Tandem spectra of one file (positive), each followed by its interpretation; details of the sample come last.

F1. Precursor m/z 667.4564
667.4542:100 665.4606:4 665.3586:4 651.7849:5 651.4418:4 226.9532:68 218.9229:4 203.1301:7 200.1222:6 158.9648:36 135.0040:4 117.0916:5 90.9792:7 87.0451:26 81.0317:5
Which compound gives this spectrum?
No confident formula. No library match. Eluted at 11.1 min.

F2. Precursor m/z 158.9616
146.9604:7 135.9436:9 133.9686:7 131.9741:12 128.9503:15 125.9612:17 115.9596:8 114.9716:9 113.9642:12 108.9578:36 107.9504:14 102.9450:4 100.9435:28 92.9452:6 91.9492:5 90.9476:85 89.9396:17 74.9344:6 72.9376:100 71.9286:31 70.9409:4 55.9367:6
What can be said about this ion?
Reads as inorganic or metal-containing ion. (p = 0.80). Eluted at 12.4 min.

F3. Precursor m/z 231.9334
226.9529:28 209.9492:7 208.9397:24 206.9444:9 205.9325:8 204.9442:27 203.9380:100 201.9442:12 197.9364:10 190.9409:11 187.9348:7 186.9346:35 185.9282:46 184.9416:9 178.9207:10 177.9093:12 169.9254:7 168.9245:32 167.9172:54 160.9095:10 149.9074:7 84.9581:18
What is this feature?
Reads as inorganic or metal-containing ion. (p = 0.80). Eluted at 12.5 min.

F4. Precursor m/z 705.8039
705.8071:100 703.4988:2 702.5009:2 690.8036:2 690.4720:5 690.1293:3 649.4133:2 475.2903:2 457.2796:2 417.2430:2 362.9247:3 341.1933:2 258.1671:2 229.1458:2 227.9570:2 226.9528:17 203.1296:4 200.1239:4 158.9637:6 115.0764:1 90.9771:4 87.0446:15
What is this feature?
No confident formula. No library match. Eluted at 11.7 min.

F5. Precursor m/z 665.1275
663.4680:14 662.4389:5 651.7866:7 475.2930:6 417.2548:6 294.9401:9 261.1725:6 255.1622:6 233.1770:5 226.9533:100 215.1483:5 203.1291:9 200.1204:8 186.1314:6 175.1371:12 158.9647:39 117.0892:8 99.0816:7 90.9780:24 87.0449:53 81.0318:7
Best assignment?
No confident formula. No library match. Eluted at 11.1 min.

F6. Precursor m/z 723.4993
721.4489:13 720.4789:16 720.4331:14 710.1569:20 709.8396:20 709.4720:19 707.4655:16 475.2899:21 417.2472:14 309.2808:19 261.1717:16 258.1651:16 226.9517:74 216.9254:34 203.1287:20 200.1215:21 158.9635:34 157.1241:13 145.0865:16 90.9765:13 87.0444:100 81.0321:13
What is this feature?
No confident formula. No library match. Eluted at 12.0 min.

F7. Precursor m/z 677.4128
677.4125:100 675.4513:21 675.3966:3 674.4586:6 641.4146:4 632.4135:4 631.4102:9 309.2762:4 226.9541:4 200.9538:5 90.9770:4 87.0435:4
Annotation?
Neutral losses: CH2O2 to 631.4102. No confident formula. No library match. Eluted at 11.5 min.

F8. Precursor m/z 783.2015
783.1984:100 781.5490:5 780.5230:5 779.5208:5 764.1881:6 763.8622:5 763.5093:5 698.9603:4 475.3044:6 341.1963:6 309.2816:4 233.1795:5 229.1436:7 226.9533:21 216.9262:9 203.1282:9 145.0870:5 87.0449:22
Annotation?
No confident formula. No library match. Eluted at 11.2 min.

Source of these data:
Sample origin: Mus musculus
Mass spectrometer: maXis
Preparation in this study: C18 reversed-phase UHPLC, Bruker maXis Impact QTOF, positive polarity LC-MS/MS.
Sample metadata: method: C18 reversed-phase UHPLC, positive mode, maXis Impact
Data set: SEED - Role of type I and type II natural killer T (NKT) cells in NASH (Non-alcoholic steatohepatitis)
Tags: metabolomics, Non-alcoholic steatohepatitis
